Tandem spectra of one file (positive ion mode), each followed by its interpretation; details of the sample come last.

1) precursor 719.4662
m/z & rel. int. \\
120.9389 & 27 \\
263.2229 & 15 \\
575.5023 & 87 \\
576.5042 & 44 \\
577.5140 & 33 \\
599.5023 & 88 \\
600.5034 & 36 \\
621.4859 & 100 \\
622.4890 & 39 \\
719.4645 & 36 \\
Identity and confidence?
Likely formula C39H69O8P ([M+Na]+, ion C39H69NaO8P+). Class: Glycerophospholipids. This scan alone may not settle the call. Estimated probability 0.83. Observed at 399 s.
Annotated peaks: m/z 719.4645 precursor; m/z 621.4859 C39H66NaO4+ (loss of H3PO4); m/z 599.5023 C37H68NaO4+ (loss of C2HO4P); m/z 263.2229 C14H31O4+

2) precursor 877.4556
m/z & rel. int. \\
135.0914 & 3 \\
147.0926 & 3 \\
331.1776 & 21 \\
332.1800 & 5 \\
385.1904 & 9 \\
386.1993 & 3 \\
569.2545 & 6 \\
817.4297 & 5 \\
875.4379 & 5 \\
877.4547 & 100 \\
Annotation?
Mass differences fit C2H4O2 to 817.4297. Observed at 392 s.

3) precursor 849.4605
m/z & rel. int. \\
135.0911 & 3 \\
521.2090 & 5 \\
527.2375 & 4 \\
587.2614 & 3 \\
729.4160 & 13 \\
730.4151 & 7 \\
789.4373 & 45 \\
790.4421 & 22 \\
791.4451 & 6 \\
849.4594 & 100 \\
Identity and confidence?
Mass differences fit C2H4O2 to 789.4373. Observed at 376 s.

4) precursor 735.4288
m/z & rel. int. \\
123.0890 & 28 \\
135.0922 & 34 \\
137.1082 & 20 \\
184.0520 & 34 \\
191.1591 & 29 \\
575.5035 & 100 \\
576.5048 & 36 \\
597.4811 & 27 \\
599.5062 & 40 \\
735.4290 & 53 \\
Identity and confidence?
Fragments with one fitting formula: 137.1082 C8H13N2+. Observed at 402 s.

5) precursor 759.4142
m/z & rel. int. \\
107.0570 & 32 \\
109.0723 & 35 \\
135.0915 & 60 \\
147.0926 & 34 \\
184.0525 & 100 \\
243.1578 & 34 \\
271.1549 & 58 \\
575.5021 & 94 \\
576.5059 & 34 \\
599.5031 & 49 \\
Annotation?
No confident match or formula. Observed at 369 s.

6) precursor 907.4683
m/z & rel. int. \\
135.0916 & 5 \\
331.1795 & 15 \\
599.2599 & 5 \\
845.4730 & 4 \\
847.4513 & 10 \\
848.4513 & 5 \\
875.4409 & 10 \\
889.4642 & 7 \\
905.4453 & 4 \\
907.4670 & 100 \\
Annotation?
Mass differences fit CH4O to 875.4409. Observed at 384 s.

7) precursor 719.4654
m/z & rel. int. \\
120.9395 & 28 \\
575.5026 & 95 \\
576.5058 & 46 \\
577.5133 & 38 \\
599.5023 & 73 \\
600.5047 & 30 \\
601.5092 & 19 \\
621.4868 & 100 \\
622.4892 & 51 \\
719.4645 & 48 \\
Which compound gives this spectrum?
Likely formula C39H69O8P ([M+Na]+, ion C39H69NaO8P+). Class: Glycerophospholipids. This scan alone may not settle the call. Estimated probability 0.84. Observed at 402 s.
Annotated peaks: m/z 719.4645 precursor; m/z 621.4868 C39H66NaO4+ (loss of H3PO4); m/z 599.5023 C37H68NaO4+ (loss of C2HO4P)

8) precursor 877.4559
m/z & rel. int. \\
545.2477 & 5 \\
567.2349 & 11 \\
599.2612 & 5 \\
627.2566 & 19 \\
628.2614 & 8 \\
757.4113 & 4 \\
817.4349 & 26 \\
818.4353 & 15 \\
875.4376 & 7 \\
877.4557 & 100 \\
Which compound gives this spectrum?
Mass differences fit C2H4O2 to 817.4349. Observed at 385 s.

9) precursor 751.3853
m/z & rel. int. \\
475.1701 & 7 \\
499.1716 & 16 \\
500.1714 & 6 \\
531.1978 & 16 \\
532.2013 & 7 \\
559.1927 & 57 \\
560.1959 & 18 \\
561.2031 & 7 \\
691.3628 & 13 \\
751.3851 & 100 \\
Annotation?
Mass differences fit C2H4O2 to 691.3628. Observed at 382 s.

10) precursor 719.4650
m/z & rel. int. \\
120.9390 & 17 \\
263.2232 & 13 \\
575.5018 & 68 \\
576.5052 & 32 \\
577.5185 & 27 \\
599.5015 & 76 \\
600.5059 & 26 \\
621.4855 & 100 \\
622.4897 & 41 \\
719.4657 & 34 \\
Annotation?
Likely formula C39H69O8P ([M+Na]+, ion C39H69NaO8P+). Class: Glycerophospholipids. This scan alone may not settle the call. Estimated probability 0.84. Observed at 398 s.
Annotated peaks: m/z 719.4657 precursor; m/z 621.4855 C39H66NaO4+ (loss of H3PO4); m/z 599.5015 C37H68NaO4+ (loss of C2HO4P); m/z 577.5185 C37H69O4+ (loss of C2NaO4P)

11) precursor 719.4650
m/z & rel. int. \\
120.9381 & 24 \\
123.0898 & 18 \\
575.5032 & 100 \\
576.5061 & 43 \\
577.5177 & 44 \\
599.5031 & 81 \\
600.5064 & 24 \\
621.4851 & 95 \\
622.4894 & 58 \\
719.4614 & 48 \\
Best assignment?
Likely formula C39H69O8P ([M+Na]+, ion C39H69NaO8P+). Class: Glycerophospholipids. This scan alone may not settle the call. Estimated probability 0.84. Observed at 403 s.
Annotated peaks: m/z 719.4614 precursor; m/z 621.4851 C39H66NaO4+ (loss of H3PO4); m/z 599.5031 C37H68NaO4+ (loss of C2HO4P); m/z 577.5177 C37H69O4+ (loss of C2NaO4P)

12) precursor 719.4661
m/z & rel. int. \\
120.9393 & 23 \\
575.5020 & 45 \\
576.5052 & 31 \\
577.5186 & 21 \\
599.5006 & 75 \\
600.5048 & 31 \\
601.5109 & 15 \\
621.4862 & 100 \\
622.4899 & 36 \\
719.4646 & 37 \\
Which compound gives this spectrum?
Likely formula C39H69O8P ([M+Na]+, ion C39H69NaO8P+). Class: Glycerophospholipids. This scan alone may not settle the call. Estimated probability 0.84. Observed at 393 s.
Annotated peaks: m/z 719.4646 precursor; m/z 621.4862 C39H66NaO4+ (loss of H3PO4); m/z 599.5006 C37H68NaO4+ (loss of C2HO4P); m/z 577.5186 C37H69O4+ (loss of C2NaO4P)

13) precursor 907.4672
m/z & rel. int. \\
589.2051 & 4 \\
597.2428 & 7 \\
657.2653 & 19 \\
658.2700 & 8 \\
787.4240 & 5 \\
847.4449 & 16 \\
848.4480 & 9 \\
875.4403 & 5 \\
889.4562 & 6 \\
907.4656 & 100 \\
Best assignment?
Mass differences fit H2O to 889.4562, CH4O to 875.4403, C2H4O2 to 847.4449. Observed at 379 s.

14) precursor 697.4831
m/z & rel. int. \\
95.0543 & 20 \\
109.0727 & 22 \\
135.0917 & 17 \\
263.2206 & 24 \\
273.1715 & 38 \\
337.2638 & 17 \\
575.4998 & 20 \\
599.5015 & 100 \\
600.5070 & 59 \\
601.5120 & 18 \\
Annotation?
Likely formula C39H69O8P ([M+H]+, ion C39H70O8P+). Observed at 391 s.

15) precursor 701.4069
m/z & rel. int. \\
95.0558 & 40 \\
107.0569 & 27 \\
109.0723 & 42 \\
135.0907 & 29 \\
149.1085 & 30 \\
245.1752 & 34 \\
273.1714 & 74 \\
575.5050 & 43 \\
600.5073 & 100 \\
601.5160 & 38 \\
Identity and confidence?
No annotation. Observed at 390 s.

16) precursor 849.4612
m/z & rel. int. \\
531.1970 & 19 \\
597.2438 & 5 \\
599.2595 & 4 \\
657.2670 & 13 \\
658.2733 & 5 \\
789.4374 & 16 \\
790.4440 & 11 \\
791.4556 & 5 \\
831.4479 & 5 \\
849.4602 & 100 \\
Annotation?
Mass differences fit H2O to 831.4479, C2H4O2 to 789.4374. Observed at 397 s.

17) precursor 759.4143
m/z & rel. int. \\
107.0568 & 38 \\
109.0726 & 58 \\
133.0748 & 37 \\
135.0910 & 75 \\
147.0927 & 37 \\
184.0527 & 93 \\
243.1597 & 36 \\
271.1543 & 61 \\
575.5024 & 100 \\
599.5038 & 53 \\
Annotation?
Not annotated. Observed at 372 s.

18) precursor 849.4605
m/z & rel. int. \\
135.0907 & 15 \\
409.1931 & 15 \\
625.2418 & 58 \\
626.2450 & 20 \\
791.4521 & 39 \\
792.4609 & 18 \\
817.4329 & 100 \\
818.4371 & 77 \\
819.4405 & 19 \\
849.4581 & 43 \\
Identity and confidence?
Mass differences fit CH4O to 817.4329. Observed at 402 s.

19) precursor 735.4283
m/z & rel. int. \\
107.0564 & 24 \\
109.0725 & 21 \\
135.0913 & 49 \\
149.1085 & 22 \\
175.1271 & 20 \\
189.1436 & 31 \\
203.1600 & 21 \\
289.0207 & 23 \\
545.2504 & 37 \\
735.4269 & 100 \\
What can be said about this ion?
Unknown. Observed at 385 s.

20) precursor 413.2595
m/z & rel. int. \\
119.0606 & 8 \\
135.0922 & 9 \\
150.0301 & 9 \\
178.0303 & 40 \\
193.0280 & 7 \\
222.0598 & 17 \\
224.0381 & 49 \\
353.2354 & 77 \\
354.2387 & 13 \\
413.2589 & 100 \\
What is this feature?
Fragments with one fitting formula: 119.0606 C7H7N2+. Observed at 373 s.

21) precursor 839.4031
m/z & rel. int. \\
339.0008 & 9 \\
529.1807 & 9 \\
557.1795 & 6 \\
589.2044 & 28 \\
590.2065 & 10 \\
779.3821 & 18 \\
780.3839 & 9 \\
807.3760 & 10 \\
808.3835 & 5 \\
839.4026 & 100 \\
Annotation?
Mass differences fit CH4O to 807.3760, C2H4O2 to 779.3821. Observed at 364 s.

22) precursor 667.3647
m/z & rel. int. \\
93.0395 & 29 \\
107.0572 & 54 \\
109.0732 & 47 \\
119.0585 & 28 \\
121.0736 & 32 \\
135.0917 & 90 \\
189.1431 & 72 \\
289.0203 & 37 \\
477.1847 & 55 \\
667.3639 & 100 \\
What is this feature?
Best ion formula, uncertain: C42H51O7+. This scan alone may not settle the call. Much of the strong signal is not assigned to this ion. Observed at 363 s.

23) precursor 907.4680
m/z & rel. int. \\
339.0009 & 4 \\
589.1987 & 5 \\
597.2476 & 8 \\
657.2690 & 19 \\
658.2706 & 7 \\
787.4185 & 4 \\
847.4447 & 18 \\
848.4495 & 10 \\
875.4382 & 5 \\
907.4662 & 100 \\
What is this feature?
Mass differences fit CH4O to 875.4382, C2H4O2 to 847.4447. Observed at 389 s.

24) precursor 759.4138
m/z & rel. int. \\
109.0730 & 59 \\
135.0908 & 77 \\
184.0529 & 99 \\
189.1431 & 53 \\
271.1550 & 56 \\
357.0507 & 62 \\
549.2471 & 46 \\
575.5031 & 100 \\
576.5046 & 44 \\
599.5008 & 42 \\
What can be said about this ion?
Not annotated. Observed at 371 s.

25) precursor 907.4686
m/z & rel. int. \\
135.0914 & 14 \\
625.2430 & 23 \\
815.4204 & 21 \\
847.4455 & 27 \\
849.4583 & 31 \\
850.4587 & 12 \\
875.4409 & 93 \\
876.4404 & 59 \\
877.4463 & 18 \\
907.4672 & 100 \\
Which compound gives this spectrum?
Mass differences fit CH4O to 875.4409, C2H4O2 to 847.4455. Observed at 381 s.

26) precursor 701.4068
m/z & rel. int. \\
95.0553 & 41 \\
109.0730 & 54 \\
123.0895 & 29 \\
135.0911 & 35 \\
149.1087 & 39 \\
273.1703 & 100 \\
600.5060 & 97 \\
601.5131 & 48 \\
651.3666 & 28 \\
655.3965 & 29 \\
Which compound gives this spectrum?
Unassigned. Observed at 387 s.

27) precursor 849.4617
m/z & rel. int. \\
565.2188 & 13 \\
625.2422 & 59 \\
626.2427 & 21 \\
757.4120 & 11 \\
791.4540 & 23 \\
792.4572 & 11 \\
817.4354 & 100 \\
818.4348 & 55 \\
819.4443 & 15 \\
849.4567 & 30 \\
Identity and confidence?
Mass differences fit CH4O to 817.4354. Observed at 401 s.

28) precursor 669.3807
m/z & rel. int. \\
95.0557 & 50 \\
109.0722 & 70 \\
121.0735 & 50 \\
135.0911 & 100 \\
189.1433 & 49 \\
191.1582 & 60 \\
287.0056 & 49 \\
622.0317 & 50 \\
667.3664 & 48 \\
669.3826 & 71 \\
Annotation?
Unassigned. Observed at 380 s.

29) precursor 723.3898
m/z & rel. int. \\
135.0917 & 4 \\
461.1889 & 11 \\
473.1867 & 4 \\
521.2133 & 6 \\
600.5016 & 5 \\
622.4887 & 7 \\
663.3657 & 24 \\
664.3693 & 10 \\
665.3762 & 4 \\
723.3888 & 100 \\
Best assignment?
Mass differences fit C2H4O2 to 663.3657. Observed at 368 s.

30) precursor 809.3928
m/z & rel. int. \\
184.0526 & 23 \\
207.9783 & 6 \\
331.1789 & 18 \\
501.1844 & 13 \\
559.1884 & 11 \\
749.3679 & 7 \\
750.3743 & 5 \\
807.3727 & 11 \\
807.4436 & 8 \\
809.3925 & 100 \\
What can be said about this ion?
Mass differences fit C2H4O2 to 749.3679. Observed at 366 s.

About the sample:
Sample origin: Chroogomphus ochraceus
MS platform: impact HD
Sample: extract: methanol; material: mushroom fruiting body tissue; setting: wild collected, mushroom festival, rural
Dataset: Mount Pisgah Mushrooms 2019 Samples
